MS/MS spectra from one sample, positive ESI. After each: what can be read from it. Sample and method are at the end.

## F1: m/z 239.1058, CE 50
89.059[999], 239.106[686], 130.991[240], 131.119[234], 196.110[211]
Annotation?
Best ion formula, uncertain: C8H19N2O4S+. The spectrum may be mixed. Eluted at 10.6 min.
Peak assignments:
239.106: precursor
130.991: C3H3N2O2S+ (C5H16O2 lost)
89.059: C4H9O2+ (C4H10N2O2S lost)
Ranked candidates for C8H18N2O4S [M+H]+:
4-(2-Hydroxyethyl)-1-piperazineethanesulfonic acid, O=S(=O)(O)CCN1CCN(CCO)CC1: 34%
none of these: 66%

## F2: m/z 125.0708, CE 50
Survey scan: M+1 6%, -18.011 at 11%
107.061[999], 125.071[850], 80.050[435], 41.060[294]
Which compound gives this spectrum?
Likely formula C6H8N2O ([M+H]+, ion C6H9N2O+). Eluted at 10.6 min.
Peak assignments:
125.071: precursor
107.061: C6H7N2+ (H2O lost)
80.050: C5H6N+ (CH3NO lost)
Ranked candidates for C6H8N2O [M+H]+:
2,4-diaminophenol, Nc1ccc(O)c(N)c1: 11%
none of these: 89%

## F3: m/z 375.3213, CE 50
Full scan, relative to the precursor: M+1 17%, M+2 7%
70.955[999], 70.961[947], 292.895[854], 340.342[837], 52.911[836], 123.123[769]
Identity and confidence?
Best ion formula, uncertain: C20H43N2O4+. This scan alone may not settle the call. Much of the strong signal is not assigned to this ion. Eluted at 10.6 min.

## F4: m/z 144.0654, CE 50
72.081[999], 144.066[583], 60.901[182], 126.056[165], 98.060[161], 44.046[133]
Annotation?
Likely formula C6H9NO3 ([M+H]+, ion C6H10NO3+). The spectrum may be mixed. Eluted at 10.6 min.
Peak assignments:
144.066: precursor
126.056: C6H8NO2+ (H2O lost)
98.060: C5H8NO+ (CH2O2 lost)
72.081: C4H10N+ (C2O3 lost)
Ranked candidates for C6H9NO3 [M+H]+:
Trimethadione, CN1C(=O)OC(C)(C)C1=O: 41%
4,6-dimethylmorpholine-2,3-dione, CC1CN(C)C(=O)C(=O)O1: 4%
none of these: 55%

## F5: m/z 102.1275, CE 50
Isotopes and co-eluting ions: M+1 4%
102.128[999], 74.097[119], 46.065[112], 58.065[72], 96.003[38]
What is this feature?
Likely Triethylamine, CCN(CC)CC (C6H15N, [M+H]+). Eluted at 10.6 min.
Peak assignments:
102.128: precursor
74.097: C4H12N+ (C2H4 lost)
58.065: C3H8N+ (C3H8 lost)
46.065: C2H8N+ (C4H8 lost)
Ranked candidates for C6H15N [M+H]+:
Triethylamine, CCN(CC)CC: 71%
none of these: 29%

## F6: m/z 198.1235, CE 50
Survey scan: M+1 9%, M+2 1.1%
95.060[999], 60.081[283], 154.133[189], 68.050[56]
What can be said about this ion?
Likely Hercynine, C[N+](C)(C)C(Cc1cnc[nH]1)C(=O)[O-] (C9H15N3O2, [M+H]+). Eluted at 10.6 min.
Peak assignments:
154.133: C8H16N3+ (CO2 lost)
95.060: C5H7N2+ (C4H9NO2 lost)
68.050: C4H6N+ (C5H10N2O2 lost)
60.081: C3H10N+ protonated trimethylamine
Ranked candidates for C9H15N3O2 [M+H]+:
Hercynine, C[N+](C)(C)C(Cc1cnc[nH]1)C(=O)[O-]: 71%
none of these: 29%

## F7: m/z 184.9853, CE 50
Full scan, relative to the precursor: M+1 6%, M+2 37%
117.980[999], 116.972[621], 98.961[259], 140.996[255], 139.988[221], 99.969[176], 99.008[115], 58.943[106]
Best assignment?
Reads as inorganic or metal-containing ion. Eluted at 10.6 min.

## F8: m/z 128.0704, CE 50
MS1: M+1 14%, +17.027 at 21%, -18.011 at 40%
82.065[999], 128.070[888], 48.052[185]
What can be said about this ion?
The ion is C6H10NO2+. This scan alone may not settle the call. Eluted at 10.6 min.
Peak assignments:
128.070: precursor
82.065: C5H8N+ (CH2O2 lost)
Ranked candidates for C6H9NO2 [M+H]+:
2,3,4,5-tetrahydropyridine-2-carboxylic acid, O=C(O)C1CCCC=N1: 15%
4-Methylene-proline, C=C1CNC(C(=O)O)C1: 9%
[(2R)-4-methylidenepyrrolidin-2-yl] formate, C=C1CNC(OC=O)C1: 4%
Baikiain, O=C(O)C1CC=CCN1: 3%
none of these: 69%

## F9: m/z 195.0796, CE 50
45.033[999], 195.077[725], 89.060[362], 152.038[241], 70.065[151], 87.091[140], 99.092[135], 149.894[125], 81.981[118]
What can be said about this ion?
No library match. Formula: undetermined. Fragments with one fitting formula: 99.092 C5H11N2+, 87.091 C4H11N2+, 70.065 C4H8N+, 45.033 C2H5O+. The spectrum may be mixed. Eluted at 10.6 min.

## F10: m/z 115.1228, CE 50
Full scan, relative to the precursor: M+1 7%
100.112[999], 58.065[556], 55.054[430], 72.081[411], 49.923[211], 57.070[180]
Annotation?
The ion is C6H15N2+. Eluted at 10.6 min.
Peak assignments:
72.081: C4H10N+ (C2H5N lost)
58.065: C3H8N+ (C3H7N lost)
57.070: C4H9+ (C2H6N2 lost)
55.054: C4H7+ (C2H8N2 lost)

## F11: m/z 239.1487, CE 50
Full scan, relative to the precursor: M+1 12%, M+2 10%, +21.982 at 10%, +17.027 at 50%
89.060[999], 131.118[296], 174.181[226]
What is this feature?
[M+H]+ of C10H22O6; best candidate, uncertain: pentaethylene glycol, OCCOCCOCCOCCOCCO. Eluted at 10.7 min.
Peak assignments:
89.060: C4H9O2+ (C6H14O4 lost)
Ranked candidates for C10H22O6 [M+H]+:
pentaethylene glycol, OCCOCCOCCOCCOCCO: 52%
none of these: 48%

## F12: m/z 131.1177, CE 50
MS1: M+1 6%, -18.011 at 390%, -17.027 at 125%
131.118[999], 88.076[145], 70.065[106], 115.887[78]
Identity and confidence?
Likely formula C6H14N2O ([M+H]+, ion C6H15N2O+). Eluted at 10.7 min.
Peak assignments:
131.118: precursor
88.076: C4H10NO+ (C2H5N lost)
70.065: C4H8N+ (C2H7NO lost)

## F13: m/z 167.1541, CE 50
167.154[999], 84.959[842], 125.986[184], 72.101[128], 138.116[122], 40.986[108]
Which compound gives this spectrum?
Best ion formula, uncertain: C10H19N2+. Much of the strong signal is not assigned to this ion. The spectrum may be mixed. Eluted at 10.7 min.

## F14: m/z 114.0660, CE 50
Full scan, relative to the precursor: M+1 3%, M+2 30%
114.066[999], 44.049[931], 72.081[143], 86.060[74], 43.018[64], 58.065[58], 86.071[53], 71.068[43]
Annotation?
Likely Creatinine, CN1CC(=O)NC1=N (C4H7N3O, [M+H]+). Eluted at 10.7 min.
Peak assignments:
114.066: precursor
86.071: C3H8N3+ (CO lost)
58.065: C3H8N+ (CN2O lost)
44.049: C2H6N+ (C2H2N2O lost)
43.018: C2H3O+ (C2H5N3 lost)
Ranked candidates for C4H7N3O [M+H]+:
Creatinine, CN1CC(=O)NC1=N: 87%
none of these: 13%

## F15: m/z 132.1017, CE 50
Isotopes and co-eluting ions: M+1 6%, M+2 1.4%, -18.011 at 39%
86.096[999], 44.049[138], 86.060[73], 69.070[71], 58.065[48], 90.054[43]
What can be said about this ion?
[M+H]+ of C6H13NO2; probably Leucine, CC(C)CC(N)C(=O)O or a near isomer. Eluted at 10.7 min.
Peak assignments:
90.054: C3H8NO2+ (C3H6 lost)
86.096: C5H12N+ (CH2O2 lost)
86.060: C4H8NO+ (C2H6O lost)
69.070: C5H9+ (CH5NO2 lost)
58.065: C3H8N+ (C3H6O2 lost)
44.049: C2H6N+ (C4H8O2 lost)
Ranked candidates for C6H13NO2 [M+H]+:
Leucine, CC(C)CC(N)C(=O)O: 82%
none of these: 18%

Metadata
Species: Homo sapiens (uninfected)
MS platform: Thermo Orbitrap Exploris 240
Sample metadata: material: red blood cells; health: uninfected; time: 12 h; dose: 41 µM; chromatography: HILIC; Atlantis Premier BEH Z-HILIC (100 x 2.1mm, 1.7um)
Project: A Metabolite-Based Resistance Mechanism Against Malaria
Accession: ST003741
